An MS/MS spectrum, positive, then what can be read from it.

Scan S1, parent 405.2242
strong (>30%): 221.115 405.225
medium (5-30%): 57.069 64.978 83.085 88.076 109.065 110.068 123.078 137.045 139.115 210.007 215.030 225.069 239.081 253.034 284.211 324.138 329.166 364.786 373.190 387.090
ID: Tentative composition C21H34NaO6+.

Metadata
Organism: Homo sapiens
Mass spectrometer: 6545 Q-TOF LC/MS
Data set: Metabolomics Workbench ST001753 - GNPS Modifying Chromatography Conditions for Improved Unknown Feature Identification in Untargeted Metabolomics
Tags: GNPS
